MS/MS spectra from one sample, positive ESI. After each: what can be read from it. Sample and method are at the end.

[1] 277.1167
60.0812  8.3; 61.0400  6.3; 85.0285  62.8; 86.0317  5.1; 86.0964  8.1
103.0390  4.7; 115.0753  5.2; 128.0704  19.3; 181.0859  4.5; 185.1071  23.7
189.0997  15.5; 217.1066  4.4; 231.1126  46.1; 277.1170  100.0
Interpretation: Small ions: 128.0704 C6H10NO2+, 115.0753 C6H11O2+, 103.0390 C4H7O3+, 86.0964 C5H12N+, 85.0285 C4H5O2+, 60.0812 C3H10N+. Possible markers: 85.0285 (the acylcarnitine marker). No confident formula. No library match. Observed at 0.9 min.

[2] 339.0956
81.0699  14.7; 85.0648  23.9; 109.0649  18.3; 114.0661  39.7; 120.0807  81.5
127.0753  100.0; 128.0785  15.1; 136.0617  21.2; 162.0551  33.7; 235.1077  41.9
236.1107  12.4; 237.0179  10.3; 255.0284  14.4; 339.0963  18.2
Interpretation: Small ions: 136.0617 C5H6N5+, 127.0753 C7H11O2+, 120.0807 C8H10N+, 114.0661 C4H8N3O+, 109.0649 C7H9O+, 85.0648 C5H9O+, 81.0699 C6H9+. Possible markers: 136.0617 (protonated adenine), 120.0807 (phenylalanine immonium). No confident formula. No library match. Observed at 0.9 min.

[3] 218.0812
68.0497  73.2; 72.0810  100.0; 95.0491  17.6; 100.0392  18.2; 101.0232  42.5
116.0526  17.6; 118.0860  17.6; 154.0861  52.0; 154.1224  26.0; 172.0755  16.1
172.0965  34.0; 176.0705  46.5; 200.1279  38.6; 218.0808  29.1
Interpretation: Best ion formula, uncertain: C12H12NO3+. A better scan would help confirm this. Observed at 1.0 min.

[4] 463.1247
86.0962  6.3 (C5H12N+); 114.0667  6.3 (C4H8N3O+); 143.0313  48.0 (C4H8NaO4+); 157.8391  5.4; 188.0705  48.9
205.0969  10.3 (C11H13N2O2+); 211.0587  5.2 (C9H8N4NaO+); 230.0790  6.3 (C11H13NNaO3+); 241.0728  21.4; 278.1006  6.0
343.0838  35.0; 343.1260  25.1 (C16H20N2NaO5+); 449.2621  6.3; 463.1245  100.0 (C18H24N4NaO7S+ precursor)
Interpretation: Tentatively Cc1cc(C)nc(NS(=O)(=O)c2ccc(NC3OC(CO)C(O)C(O)C3O)cc2)n1 (C18H24N4O7S, [M+Na]+). Likely class: Benzene and substituted derivatives. Another ion of the same compound would help confirm this. Confidence 0.61. Observed at 1.0 min.

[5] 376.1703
84.0444  47.7 (C4H6NO+); 85.0284  19.4 (C4H5O2+); 86.0964  50.4 (C5H12N+); 102.0549  80.7 (C4H8NO2+); 114.0662  38.8 (C4H8N3O+)
130.0500  28.5 (C5H8NO3+); 132.1017  23.5 (C6H14NO2+); 137.0596  95.2 (C8H9O2+); 182.0444  40.5 (C8H8NO4+); 183.0650  29.1 (C9H11O4+)
188.0705  39.7 (C11H10NO2+); 199.0710  24.5 (C8H11N2O4+); 217.0818  100.0 (C8H13N2O5+); 245.0765  53.7 (C9H13N2O6+)
Interpretation: [M+H]+ of C15H25N3O8; a weak lead is Leu-Asp-Glu, CC(C)CC(N)C(=O)NC(CC(=O)O)C(=O)NC(CCC(=O)O)C(=O)O or something close to it. Likely class: Polypeptides. Confidence 0.51. Observed at 1.0 min.

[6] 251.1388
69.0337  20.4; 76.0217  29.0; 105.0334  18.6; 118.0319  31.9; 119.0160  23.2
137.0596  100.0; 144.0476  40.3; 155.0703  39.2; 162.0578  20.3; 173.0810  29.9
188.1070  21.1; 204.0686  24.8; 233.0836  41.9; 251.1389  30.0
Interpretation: Tentatively 2-amino-6-(phenylformamido)hexanoic acid, NC(CCCCNC(=O)c1ccccc1)C(=O)O (C13H18N2O3, [M+H]+). Observed at 1.0 min.

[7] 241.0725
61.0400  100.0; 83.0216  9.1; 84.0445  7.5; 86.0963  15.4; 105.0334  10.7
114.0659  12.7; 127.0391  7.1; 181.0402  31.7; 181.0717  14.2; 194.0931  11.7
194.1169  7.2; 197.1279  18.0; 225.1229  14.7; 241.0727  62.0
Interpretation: Small ions: 127.0391 C6H7O3+, 86.0963 C5H12N+, 84.0445 C4H6NO+. Possible markers: 86.0963 (leucine or isoleucine immonium). No confident formula. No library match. Observed at 1.0 min.

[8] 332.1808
72.0810  53.2 (C4H10N+); 90.0550  15.1 (C3H8NO2+); 114.0661  29.2 (C4H8N3O+); 118.0860  6.1 (C5H12NO2+); 128.0704  4.9 (C6H10NO2+)
141.0114  7.8; 141.1017  8.2 (C7H13N2O+); 156.1020  4.6 (C8H14NO2+); 167.0814  34.9 (C8H11N2O2+); 169.0067  12.6
170.0799  5.4; 187.1075  100.0 (C8H15N2O3+); 201.0326  6.6; 215.1028  15.5 (C9H15N2O4+)
Interpretation: [M+H]+ of C14H25N3O6; a weak lead is Asp-Val-Val, CC(C)C(NC(=O)C(NC(=O)C(N)CC(=O)O)C(C)C)C(=O)O or something close to it. Confidence 0.51. Observed at 1.0 min.
Ranked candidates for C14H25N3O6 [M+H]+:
Asp-Val-Val, CC(C)C(NC(=O)C(NC(=O)C(N)CC(=O)O)C(C)C)C(=O)O: 0.16
Val-Asp-Val, CC(C)C(N)C(=O)NC(CC(=O)O)C(=O)NC(C(=O)O)C(C)C: 0.03
none of these: 0.81

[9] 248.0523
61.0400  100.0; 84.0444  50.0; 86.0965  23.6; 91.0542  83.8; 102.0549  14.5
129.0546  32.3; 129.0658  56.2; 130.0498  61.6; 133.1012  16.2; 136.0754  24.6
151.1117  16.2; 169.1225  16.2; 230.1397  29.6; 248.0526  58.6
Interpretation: Small ions: 136.0754 C8H10NO+, 130.0498 C5H8NO3+, 129.0658 C5H9N2O2+, 129.0546 C6H9O3+, 102.0549 C4H8NO2+, 91.0542 C7H7+, 84.0444 C4H6NO+. Possible markers: 136.0754 (tyrosine immonium), 91.0542 (benzyl or tropylium), 84.0444 (glutamate or glutamine fragment). No confident formula. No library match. Observed at 1.0 min.

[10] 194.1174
58.0656  12.3 (C3H8N+); 61.0400  7.9; 70.0653  9.6 (C4H8N+); 105.0333  7.9 (C7H5O+); 105.0698  81.8 (C8H9+)
128.1069  14.9 (C7H14NO+); 129.1103  8.9; 133.0757  16.0; 134.0962  13.1 (C9H12N+); 135.0440  45.2 (C8H7O2+)
138.0661  6.4; 148.1119  9.9 (C10H14N+); 166.0860  8.1 (C9H12NO2+); 194.1173  100.0 (C11H16NO2+ precursor)
Interpretation: Likely formula C11H15NO2 ([M+H]+, ion C11H16NO2+). Confidence 0.90. Observed at 1.0 min.

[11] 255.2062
82.0652  3.6; 84.0808  14.4 (C5H10N+); 100.0756  85.8 (C5H10NO+); 126.0915  3.8; 150.0914  5.3
167.1179  12.2 (C9H15N2O+); 169.1335  100.0 (C9H17N2O+); 170.1369  5.0; 177.0294  3.2; 209.1286  8.5
255.2063  7.5 (C14H27N2O2+ precursor)
Interpretation: Best ion formula, uncertain: C14H27N2O2+. Confidence 0.77. Observed at 1.0 min.

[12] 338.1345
70.0289  6.0 (C3H4NO+); 81.0700  12.5 (C6H9+); 85.0648  20.5 (C5H9O+); 109.0647  16.7 (C7H9O+); 114.0661  6.9 (C4H8N3O+)
120.0807  63.2 (C8H10N+); 127.0502  11.7 (C5H7N2O2+); 127.0752  100.0 (C7H11O2+); 145.0605  10.9 (C5H9N2O3+); 162.0549  12.1 (C9H8NO2+)
166.0862  33.3 (C9H12NO2+); 173.0556  7.9 (C6H9N2O4+); 235.1075  11.1 (C12H15N2O3+); 274.1181  8.9 (C14H16N3O3+)
Interpretation: [M+H]+ of C15H19N3O6; a weak lead is Asp-Gly-Phe, NC(CC(=O)O)C(=O)NCC(=O)NC(Cc1ccccc1)C(=O)O or something close to it. Confidence 0.51. Observed at 1.0 min.
Ranked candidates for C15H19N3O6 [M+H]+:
Asp-Gly-Phe, NC(CC(=O)O)C(=O)NCC(=O)NC(Cc1ccccc1)C(=O)O: 0.22
none of these: 0.78

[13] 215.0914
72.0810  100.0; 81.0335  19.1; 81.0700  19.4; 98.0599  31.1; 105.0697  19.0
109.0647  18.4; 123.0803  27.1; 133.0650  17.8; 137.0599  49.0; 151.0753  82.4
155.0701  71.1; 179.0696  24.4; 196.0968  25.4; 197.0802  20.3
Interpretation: Losses from the precursor: H2O to 197.0802, 2 H2O to 179.0696, C2H4O2 to 155.0701, CH2O2 + H2O to 151.0753. Small ions: 155.0701 C8H11O3+, 151.0753 C9H11O2+, 137.0599 C8H9O2+, 123.0803 C8H11O+, 109.0647 C7H9O+, 105.0697 C8H9+, 98.0599 C5H8NO+, 81.0700 C6H9+, 81.0335 C5H5O+, 72.0810 C4H10N+. No confident formula. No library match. Observed at 1.0 min.

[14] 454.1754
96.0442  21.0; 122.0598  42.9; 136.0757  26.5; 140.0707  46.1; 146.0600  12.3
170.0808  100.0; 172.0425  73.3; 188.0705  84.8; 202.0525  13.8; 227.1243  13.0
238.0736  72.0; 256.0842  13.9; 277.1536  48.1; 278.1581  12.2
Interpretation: Small ions: 170.0808 C8H12NO3+, 140.0707 C7H10NO2+, 136.0757 C8H10NO+, 122.0598 C7H8NO+, 96.0442 C5H6NO+. Possible markers: 136.0757 (tyrosine immonium). No confident formula. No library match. Observed at 1.0 min.

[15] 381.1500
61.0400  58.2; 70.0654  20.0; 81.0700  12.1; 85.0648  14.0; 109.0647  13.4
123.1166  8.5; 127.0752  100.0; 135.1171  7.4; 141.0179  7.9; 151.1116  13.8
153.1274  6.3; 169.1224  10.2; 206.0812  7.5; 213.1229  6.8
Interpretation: Tentative formulas, best first: C14H25N2O10+ 0.82. Top candidate: [M+H]+ of C14H24N2O10. Under C14H25N2O10+: peaks explained: 213.1229 C10H17N2O3+, 206.0812 C11H12NO3+, 169.1224 C10H17O2+, 153.1274 C10H17O+, 151.1116 C10H15O+, 141.0179 C6H5O4+, 135.1171 C10H15+, 127.0752 C7H11O2+, 123.1166 C9H15+, 109.0647 C7H9O+, 85.0648 C5H9O+, 81.0700 C6H9+, 70.0654 C4H8N+. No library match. Observed at 1.0 min.

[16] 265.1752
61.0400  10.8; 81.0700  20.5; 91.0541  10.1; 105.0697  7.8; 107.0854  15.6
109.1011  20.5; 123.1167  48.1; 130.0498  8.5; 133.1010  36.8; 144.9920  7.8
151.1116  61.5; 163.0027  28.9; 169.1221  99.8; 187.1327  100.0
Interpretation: Small ions: 81.0700 C6H9+. Tentative formulas, best first: C11H25N2O5+ 0.36. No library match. Observed at 1.0 min.

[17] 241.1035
61.0400  100.0; 67.0545  14.2 (C5H7+); 84.0444  29.7 (C4H6NO+); 86.0964  15.0 (C5H12N+); 95.0490  30.5 (C6H7O+)
114.0661  16.4; 129.0656  15.2 (C5H9N2O2+); 130.0498  73.7 (C5H8NO3+); 181.0402  17.4; 181.0716  12.7
194.0923  14.1; 197.1277  16.3; 225.1235  14.7; 241.1038  19.9 (C7H17N2O7+ precursor)
Interpretation: Best ion formula, uncertain: C7H17N2O7+. Another ion of the same compound would help confirm this. Confidence 0.64. Observed at 1.0 min.

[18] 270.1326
61.0400  12.9; 84.0809  11.1 (C5H10N+); 85.0284  100.0 (C4H5O2+); 86.0965  18.2 (C5H12N+); 109.0283  12.0 (C6H5O2+)
127.0389  43.0 (C6H7O3+); 130.0497  18.1 (C5H8NO3+); 149.0056  18.8; 151.0392  11.5 (C8H7O3+); 181.0311  9.7
183.1126  12.4; 211.0601  23.4 (C10H11O5+); 211.1077  16.7; 270.1334  29.1 (C13H20NO5+ precursor)
Interpretation: Best ion formula, uncertain: C13H20NO5+. Confidence 0.74. Observed at 1.0 min.

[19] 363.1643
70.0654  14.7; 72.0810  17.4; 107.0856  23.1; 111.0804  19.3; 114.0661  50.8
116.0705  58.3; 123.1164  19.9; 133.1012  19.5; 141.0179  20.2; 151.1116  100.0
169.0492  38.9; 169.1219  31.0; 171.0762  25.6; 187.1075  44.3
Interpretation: Small ions: 171.0762 C7H11N2O3+, 169.1219 C10H17O2+, 151.1116 C10H15O+, 133.1012 C10H13+, 123.1164 C9H15+, 116.0705 C5H10NO2+, 114.0661 C4H8N3O+, 111.0804 C7H11O+, 107.0856 C8H11+, 72.0810 C4H10N+, 70.0654 C4H8N+. No confident formula. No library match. Observed at 1.0 min.

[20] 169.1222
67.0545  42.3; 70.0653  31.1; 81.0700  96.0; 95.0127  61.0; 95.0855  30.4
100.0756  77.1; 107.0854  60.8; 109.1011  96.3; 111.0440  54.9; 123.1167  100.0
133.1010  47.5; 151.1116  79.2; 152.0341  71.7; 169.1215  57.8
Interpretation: Losses from the precursor: H2O to 151.1116, 2 H2O to 133.1010, CH2O2 to 123.1167, C2H4O2 to 109.1011. Small ions: 151.1116 C10H15O+, 123.1167 C9H15+, 111.0440 C6H7O2+, 109.1011 C8H13+, 107.0854 C8H11+, 100.0756 C5H10NO+, 95.0855 C7H11+, 81.0700 C6H9+, 67.0545 C5H7+. No confident formula. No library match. Observed at 1.0 min.

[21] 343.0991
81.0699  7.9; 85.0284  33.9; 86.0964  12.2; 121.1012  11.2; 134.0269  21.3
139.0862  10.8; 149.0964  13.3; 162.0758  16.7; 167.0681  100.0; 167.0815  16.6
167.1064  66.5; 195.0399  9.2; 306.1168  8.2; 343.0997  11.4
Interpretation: Losses from the precursor: C6H8O6 to 167.0681. Small ions: 149.0964 C10H13O+, 139.0862 C7H11N2O+, 121.1012 C9H13+, 86.0964 C5H12N+, 85.0284 C4H5O2+, 81.0699 C6H9+. No confident formula. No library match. Observed at 1.0 min.

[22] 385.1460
100.0755  18.8; 114.0662  8.6; 151.0738  5.2 (C7H12NaO2+); 162.0550  18.9; 169.1336  16.0
190.0496  5.5; 192.0654  6.9; 199.0218  6.7 (C6H8NaO6+); 208.0602  6.2; 209.1146  100.0 (C10H18NaO3+)
210.0767  5.2; 210.1165  7.2; 300.0386  7.9; 385.1474  14.6 (C16H26NaO9+ precursor)
Interpretation: Likely formula C16H26O9 ([M+Na]+, ion C16H26NaO9+). Another ion of the same compound would help confirm this. Confidence 0.71. Observed at 1.1 min.

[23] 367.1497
85.0285  26.8 (C4H5O2+); 114.0661  100.0; 136.0617  32.1; 144.0805  35.6 (C10H10N+); 146.0599  37.9 (C9H8NO+)
156.0808  42.3 (C11H10N+); 170.0603  29.9 (C11H8NO+); 184.0753  28.2 (C12H10NO+); 188.0703  64.4 (C11H10NO2+); 229.0964  66.5 (C13H13N2O2+)
230.0804  45.1 (C13H12NO3+); 247.1077  28.7 (C13H15N2O3+); 332.1124  33.0 (C17H18NO6+); 367.1473  31.2 (C17H23N2O7+ precursor)
Interpretation: Likely formula C17H22N2O7 ([M+H]+, ion C17H23N2O7+). Confidence 0.76. Observed at 1.1 min.

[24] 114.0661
59.0495  0.8 (C3H7O+); 68.0497  0.5; 69.0337  0.7; 69.0701  3.8; 71.0494  0.6
72.0446  1.8 (C3H6NO+); 72.9373  1.3; 79.0543  0.9; 86.0712  10.1 (C3H8N3+); 87.0440  1.3
87.0552  0.7 (C3H7N2O+); 96.0807  0.8; 104.0817  3.7; 114.0661  100.0 (C4H8N3O+ precursor)
Interpretation: Tentatively Creatinine, CN1CC(=O)NC1=N (C4H7N3O, [M+H]+). Confidence 0.51. Observed at 1.1 min.
Ranked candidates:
Creatinine, CN1CC(=O)NC1=N as [M+H]+: 0.51
Creatine, CN(CC(=O)O)C(=N)N as [M+H-H2O]+: 0.07
none of these: 0.42

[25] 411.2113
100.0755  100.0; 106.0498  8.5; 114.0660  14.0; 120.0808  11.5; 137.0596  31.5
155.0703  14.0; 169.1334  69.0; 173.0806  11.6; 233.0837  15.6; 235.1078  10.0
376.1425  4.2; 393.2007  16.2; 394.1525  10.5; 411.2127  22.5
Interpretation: Losses from the precursor: H2O to 393.2007. Small ions: 173.0806 C8H13O4+, 169.1334 C9H17N2O+, 155.0703 C8H11O3+, 120.0808 C8H10N+, 114.0660 C4H8N3O+, 106.0498 C3H8NO3+, 100.0755 C5H10NO+. Tentative formulas, best first: C20H31N2O7+ 0.45; C19H28N6NaO3+ 0.10. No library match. Observed at 1.1 min.

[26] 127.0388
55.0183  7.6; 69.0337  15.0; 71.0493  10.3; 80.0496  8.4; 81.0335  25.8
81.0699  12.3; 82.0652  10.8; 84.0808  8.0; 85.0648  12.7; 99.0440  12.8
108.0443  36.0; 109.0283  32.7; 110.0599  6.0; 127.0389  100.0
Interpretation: Losses from the precursor: H2O to 109.0283, CO to 99.0440, CH2O2 to 81.0335. Small ions: 109.0283 C6H5O2+, 99.0440 C5H7O2+, 81.0335 C5H5O+, 71.0493 C4H7O+, 69.0337 C4H5O+, 55.0183 C3H3O+. No confident formula. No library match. Observed at 1.1 min.

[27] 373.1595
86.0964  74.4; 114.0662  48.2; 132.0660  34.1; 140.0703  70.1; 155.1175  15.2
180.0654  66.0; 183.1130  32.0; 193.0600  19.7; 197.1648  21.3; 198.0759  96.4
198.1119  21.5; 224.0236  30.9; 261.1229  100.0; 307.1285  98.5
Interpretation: Tentative formulas, best first: C16H25N2O8+ 0.69. Top candidate: [M+H]+ of C16H24N2O8. Under C16H25N2O8+: main product ions: 307.1285 C15H19N2O5+, 261.1229 C14H17N2O3+, 198.1119 C10H16NO3+, 198.0759 C9H12NO4+, 197.1648 C11H21N2O+, 193.0600 C9H9N2O3+, 183.1130 C9H15N2O2+, 180.0654 C9H10NO3+, 155.1175 C8H15N2O+, 140.0703 C7H10NO2+, 132.0660 C5H10NO3+, 86.0964 C5H12N+. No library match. Observed at 1.1 min.

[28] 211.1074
70.0653  28.8 (C4H8N+); 81.0335  3.2 (C5H5O+); 86.0600  11.7 (C4H8NO+); 96.0443  3.7 (C5H6NO+); 98.0599  4.6 (C5H8NO+)
105.0334  2.3 (C7H5O+); 111.0439  2.1 (C6H7O2+); 114.0548  8.2 (C5H8NO2+); 154.0608  2.0; 164.0816  1.2
168.9459  2.9; 180.0639  8.3; 194.0936  1.5; 211.1074  100.0 (C10H15N2O3+ precursor)
Interpretation: [M+H]+ of C10H14N2O3; a weak lead is Cyclic-Pro-hyp, O=C1C2CC(O)CN2C(=O)C2CCCN12 or something close to it. Likely class: Carboxylic acids and derivatives. Confidence 0.58. Observed at 1.1 min.
Ranked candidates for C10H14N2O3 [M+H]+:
Cyclic-Pro-hyp, O=C1C2CC(O)CN2C(=O)C2CCCN12: 0.58
none of these: 0.42

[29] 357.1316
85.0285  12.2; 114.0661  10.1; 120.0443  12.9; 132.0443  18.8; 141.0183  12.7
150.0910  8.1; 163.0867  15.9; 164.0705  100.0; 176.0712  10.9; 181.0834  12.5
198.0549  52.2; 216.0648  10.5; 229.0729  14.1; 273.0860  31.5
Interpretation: Probably not a sample metabolite as such: calcium adduct ion, CaC11H27NO9+. Confidence 0.52. Observed at 1.1 min.

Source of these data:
Organism or sample type: Homo sapiens
Mass spectrometer: Q Exactive
This injection: material: urine; clinical group: type 1 diabetes, overweight; method: C18 RP-UHPLC, positive mode, Q Exactive
Data set: IIN - Seed Urine Data
Repository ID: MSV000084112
